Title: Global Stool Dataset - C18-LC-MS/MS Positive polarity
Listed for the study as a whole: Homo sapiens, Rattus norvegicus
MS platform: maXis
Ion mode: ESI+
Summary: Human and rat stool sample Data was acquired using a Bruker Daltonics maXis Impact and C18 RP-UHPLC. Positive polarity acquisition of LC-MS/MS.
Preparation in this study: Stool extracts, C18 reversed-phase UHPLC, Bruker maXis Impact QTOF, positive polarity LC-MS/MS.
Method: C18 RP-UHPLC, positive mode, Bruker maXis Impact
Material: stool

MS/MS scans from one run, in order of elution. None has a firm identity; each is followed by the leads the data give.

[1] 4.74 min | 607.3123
#1 129.1029,3.6
#2 132.1021,4.6 = C6H14NO2+
#3 159.0876,3.6
#4 180.1022,9.8 = C10H14NO2+
#5 182.0828,5.7
#6 263.1363,3.9
#7 343.1645,100.0 = C19H23N2O4+
#8 344.1695,25.8
#9 345.1742,6.9
#10 464.2169,10.8 = C26H30N3O5+
#11 465.2222,6.0
#12 466.2282,5.5
#13 482.2290,5.0
#14 483.2362,3.9
#15 563.2848,3.6
#16 589.2990,7.4 = C33H41N4O6+ (loss of H2O)
#17 605.2941,4.8
#18 607.3096,26.6 = C33H43N4O7+ (precursor)
Result: Likely formula C33H42N4O7 ([M+H]+, ion C33H43N4O7+). Class: Tetrapyrroles and derivatives. Confidence 0.82.
Candidates for C33H42N4O7 [M+H]+, with the chance of each: CCC1=C(C)C(Cc2[nH]c(C=C3N=C(CC4NC(=O)C(C)=C4C(C)O)C(C)=C3CCC(=O)O)c(CCC(=O)O)c2C)NC1=O (in silico) 9%; C=CC1=C(C)C(CC2NC(=Cc3[nH]c(C=C4NC(=O)C(C)C4CCO)c(C)c3CCC(=O)O)C(CCC(=O)O)=C2C)NC1=O 4%; C=CC1=C(C)C(C(O)c2[nH]c(Cc3[nH]c(CC4NC(=O)C(CC)=C4C)c(C)c3CCC(=O)O)c(CCC(=O)O)c2C)NC1=O (in silico) 3%; something else 84%

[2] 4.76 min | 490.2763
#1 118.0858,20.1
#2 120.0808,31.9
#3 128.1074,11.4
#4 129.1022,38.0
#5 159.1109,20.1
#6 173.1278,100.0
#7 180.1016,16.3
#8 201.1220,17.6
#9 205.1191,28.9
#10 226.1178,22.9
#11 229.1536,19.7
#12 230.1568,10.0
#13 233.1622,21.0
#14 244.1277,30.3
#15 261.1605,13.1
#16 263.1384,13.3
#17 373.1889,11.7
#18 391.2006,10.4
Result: By mass alone: 128.1074 C7H14NO+, 120.0808 C8H10N+, 118.0858 C5H12NO2+. Often a marker: 120.0808 (phenylalanine immonium); isomers are possible. Formula candidates: C22H40N3O9+ (score 0.10, explains 88%).

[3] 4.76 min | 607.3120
#1 120.0788,7.3
#2 129.1009,3.8
#3 133.0860,4.2
#4 136.0764,5.6 = C8H10NO+
#5 180.1013,4.7 = C10H14NO2+
#6 200.1373,4.6 = C9H18N3O2+
#7 261.1271,4.3 = C19H17O+
#8 303.1684,5.2 = C17H23N2O3+
#9 343.1644,100.0 = C19H23N2O4+
#10 344.1691,23.9
#11 345.1732,5.2
#12 464.2178,10.3
#13 465.2200,9.0
#14 466.2327,7.3 = C26H32N3O5+
#15 467.2367,4.6
#16 482.2304,3.9
#17 589.3016,4.0
#18 607.3107,17.2 = C33H43N4O7+ (precursor)
Result: Likely formula C33H42N4O7 ([M+H]+, ion C33H43N4O7+). Class: Tetrapyrroles and derivatives. Confidence 0.80.

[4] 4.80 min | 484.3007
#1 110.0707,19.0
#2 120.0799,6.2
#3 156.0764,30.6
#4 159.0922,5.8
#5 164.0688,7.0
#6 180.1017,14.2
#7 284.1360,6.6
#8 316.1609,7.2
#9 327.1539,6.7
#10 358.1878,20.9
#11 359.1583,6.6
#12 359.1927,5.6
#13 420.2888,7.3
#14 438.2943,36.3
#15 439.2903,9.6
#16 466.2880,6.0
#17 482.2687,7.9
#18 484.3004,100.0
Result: Losses from the precursor: H2O to 466.2880, CH2O2 to 438.2943. Formula candidates: C24H42N3O7+ (score 0.48, explains 87%).

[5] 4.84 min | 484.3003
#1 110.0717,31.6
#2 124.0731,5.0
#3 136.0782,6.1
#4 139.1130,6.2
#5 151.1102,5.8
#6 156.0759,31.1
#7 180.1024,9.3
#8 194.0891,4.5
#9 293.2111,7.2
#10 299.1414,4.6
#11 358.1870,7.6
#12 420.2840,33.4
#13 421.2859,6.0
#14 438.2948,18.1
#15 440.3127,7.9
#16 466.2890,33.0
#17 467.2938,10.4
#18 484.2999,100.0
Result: Losses from the precursor: H2O to 466.2890, CO2 to 440.3127, CH2O2 to 438.2948, CH2O2 + H2O to 420.2840.

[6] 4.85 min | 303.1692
#1 121.0883,15.5 = C8H11N+•
#2 124.0735,23.6
#3 134.0970,11.5 = C9H12N+
#4 138.0899,28.7 = C8H12NO+
#5 148.0723,10.4
#6 162.0923,8.3
#7 164.0704,10.4 = C9H10NO2+
#8 180.1014,100.0 = C10H14NO2+
#9 181.1035,18.1
#10 186.0841,7.5
#11 189.1092,9.2
#12 201.0710,9.6
#13 201.1371,12.2 = C13H17N2+
#14 229.1319,22.6 = C14H17N2O+ (loss of C3H6O2)
#15 230.1208,17.2
#16 243.1087,7.9
#17 257.1284,37.8 = C15H17N2O2+ (loss of C2H6O)
#18 258.1185,17.6
Result: Likely formula C17H22N2O3 ([M+H]+, ion C17H23N2O3+). A better scan would help confirm this. Confidence 0.77.

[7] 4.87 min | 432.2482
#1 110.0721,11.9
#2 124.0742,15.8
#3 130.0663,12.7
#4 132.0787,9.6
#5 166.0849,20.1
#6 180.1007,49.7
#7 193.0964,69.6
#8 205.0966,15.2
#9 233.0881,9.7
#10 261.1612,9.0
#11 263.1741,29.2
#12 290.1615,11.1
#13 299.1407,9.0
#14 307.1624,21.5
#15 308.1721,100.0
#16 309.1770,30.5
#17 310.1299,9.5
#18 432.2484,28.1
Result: No confident match or formula.

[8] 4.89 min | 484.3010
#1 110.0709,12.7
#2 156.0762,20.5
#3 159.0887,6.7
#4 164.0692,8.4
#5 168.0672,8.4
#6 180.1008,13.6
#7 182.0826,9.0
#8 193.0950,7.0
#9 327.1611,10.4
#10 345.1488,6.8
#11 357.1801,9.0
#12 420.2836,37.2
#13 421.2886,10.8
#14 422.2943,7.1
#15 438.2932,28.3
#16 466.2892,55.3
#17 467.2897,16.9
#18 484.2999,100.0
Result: Losses from the precursor: H2O to 466.2892, CH2O2 to 438.2932, CH2O2 + H2O to 420.2836. Formula candidates: C24H42N3O7+ (score 0.65, explains 79%). Top candidate: [M+H]+ of C24H41N3O7. Assuming C24H42N3O7+: assigned ions: 466.2892 C24H40N3O6+, 438.2932 C23H40N3O5+, 420.2836 C23H38N3O4+, 180.1008 C10H14NO2+, 164.0692 C9H10NO2+, 156.0762 C6H10N3O2+, 110.0709 C5H8N3+.

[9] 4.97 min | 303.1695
#1 107.0860,12.7 = C8H11+
#2 120.0775,13.4
#3 121.0895,13.9 = C8H11N+•
#4 124.0753,38.7 = C7H10NO+
#5 125.0833,16.0
#6 138.0928,15.2
#7 148.0757,15.2 = C9H10NO+
#8 162.0913,14.6 = C10H12NO+
#9 180.1010,100.0 = C10H14NO2+
#10 181.1014,13.4
#11 185.0708,13.0 = C11H9N2O+
#12 214.1460,17.3 = C14H18N2+•
#13 215.0802,14.4 = C12H11N2O2+ (loss of C5H12O)
#14 243.1082,14.2
#15 257.1295,13.0 = C15H17N2O2+ (loss of C2H6O)
#16 284.1167,12.8
#17 285.1246,15.2
#18 299.1364,17.9
Result: Ion formula probably C17H23N2O3+. Confidence 0.66.
Candidates for C17H22N2O3 [M+H]+, with the chance of each: trichostatin A, CC(C=CC(=O)NO)=CC(C)C(=O)c1ccc(N(C)C)cc1 11%; something else 89%

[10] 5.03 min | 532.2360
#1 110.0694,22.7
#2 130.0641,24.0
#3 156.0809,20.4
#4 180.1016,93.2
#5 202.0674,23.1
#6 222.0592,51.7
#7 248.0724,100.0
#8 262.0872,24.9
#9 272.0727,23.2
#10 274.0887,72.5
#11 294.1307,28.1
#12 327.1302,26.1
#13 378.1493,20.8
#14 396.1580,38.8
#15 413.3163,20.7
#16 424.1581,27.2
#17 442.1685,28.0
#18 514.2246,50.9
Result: Losses from the precursor: H2O to 514.2246. Formula candidates: C22H39NNaO12+ (score 0.51, explains 96%). Top candidate: [M+Na]+ of C22H39NO12. Assuming C22H39NNaO12+: main product ions: 514.2246 C22H37NNaO11+, 327.1302 C12H23O10+, 294.1307 C13H21NNaO5+, 274.0887 C9H17NNaO7+, 272.0727 C9H15NNaO7+, 248.0724 C7H15NNaO7+, 202.0674 C6H13NNaO5+, 180.1016 C10H14NO2+, 156.0809 C11H10N+, 130.0641 C9H8N+.

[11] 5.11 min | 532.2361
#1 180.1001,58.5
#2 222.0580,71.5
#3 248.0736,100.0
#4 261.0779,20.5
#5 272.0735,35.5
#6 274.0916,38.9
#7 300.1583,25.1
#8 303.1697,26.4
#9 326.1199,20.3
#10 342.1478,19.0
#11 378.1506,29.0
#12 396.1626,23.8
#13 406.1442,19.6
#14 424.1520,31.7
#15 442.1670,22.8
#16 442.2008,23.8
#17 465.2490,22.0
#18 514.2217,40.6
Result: Formula candidates: C26H39NNaO7S+ (score 0.11, explains 96%).

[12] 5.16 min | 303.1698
#1 91.0537,11.1 = C7H7+
#2 106.0620,12.4
#3 116.0599,13.4
#4 119.0837,19.6
#5 120.0815,15.7 = C8H10N+
#6 124.0745,18.4 = C7H10NO+
#7 125.0789,17.5
#8 133.0994,18.2
#9 138.0906,18.7 = C8H12NO+
#10 141.0693,18.5 = C11H9+
#11 145.1002,13.5 = C11H13+
#12 157.1021,12.3
#13 162.0886,11.1
#14 179.0887,13.7
#15 180.1004,100.0 = C10H14NO2+
#16 181.1019,25.6
#17 183.1184,11.3
#18 230.1233,10.4
Result: Likely formula C17H22N2O3 ([M+H]+, ion C17H23N2O3+). A better scan would help confirm this. Confidence 0.72.

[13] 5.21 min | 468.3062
#1 95.0600,2.6 = C5H7N2+
#2 109.1005,4.2 = C8H13+
#3 110.0713,35.4 = C5H8N3+
#4 111.0744,3.1
#5 112.0866,4.5 = C5H10N3+
#6 125.0946,3.1
#7 155.1059,5.1 = C9H15O2+
#8 156.0764,38.5 = C6H10N3O2+
#9 180.1024,8.5 = C10H14NO2+
#10 277.2161,4.2 = C18H29O2+
#11 300.1801,2.5 = C15H26NO5+
#12 328.1178,6.4
#13 346.1267,11.7
#14 404.2903,2.7 = C23H38N3O3+ (loss of CH2O2 + H2O)
#15 422.3004,21.4 = C23H40N3O4+ (loss of CH2O2)
#16 423.3016,7.7
#17 424.3137,3.4 = C23H42N3O4+ (loss of CO2)
#18 468.3063,100.0 = C24H42N3O6+ (precursor)
Result: Likely formula C24H41N3O6 ([M+H]+, ion C24H42N3O6+). Class: Carboxylic acids and derivatives. Confidence 0.80.
Candidates for C24H41N3O6 [M+H]+, with the chance of each: CCCCCCCCC1OOC(CCCCCCCC(=O)NC(Cc2cnc[nH]2)C(=O)O)O1 (in silico) 12%; something else 88%

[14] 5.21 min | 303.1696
#1 95.0514,9.8
#2 96.0827,9.9
#3 120.0804,37.2 = C8H10N+
#4 124.0737,15.9
#5 138.0903,9.4 = C8H12NO+
#6 145.1014,10.6 = C11H13+
#7 162.0901,12.9 = C10H12NO+
#8 169.0948,13.6
#9 171.1169,11.1 = C13H15+
#10 173.0714,12.7 = C10H9N2O+
#11 180.1014,100.0 = C10H14NO2+
#12 181.0991,14.0
#13 185.1032,9.2
#14 229.1295,9.3
#15 243.1570,10.6
#16 257.1227,17.8
#17 263.1375,9.3 = C14H19N2O3+ (loss of C3H4)
#18 287.1403,9.8 = C16H19N2O3+ (loss of CH4)
Result: Likely formula C17H22N2O3 ([M+H]+, ion C17H23N2O3+). A better scan would help confirm this. Confidence 0.73.

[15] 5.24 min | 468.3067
#1 95.0605,2.4 = C5H7N2+
#2 109.1010,3.0 = C8H13+
#3 110.0713,41.5 = C5H8N3+
#4 111.0748,2.5
#5 112.0878,2.2
#6 155.1073,2.3 = C9H15O2+
#7 156.0767,36.7 = C6H10N3O2+
#8 157.0796,2.0
#9 180.1012,21.9 = C10H14NO2+
#10 277.2161,2.5 = C18H29O2+
#11 303.1697,3.1
#12 343.1656,2.0
#13 346.1286,3.4
#14 347.1574,3.7
#15 422.3002,26.6 = C23H40N3O4+ (loss of CH2O2)
#16 423.3013,6.4
#17 424.3125,3.9
#18 468.3062,100.0 = C24H42N3O6+ (precursor)
Result: Ion formula probably C24H42N3O6+. Confidence 0.77.
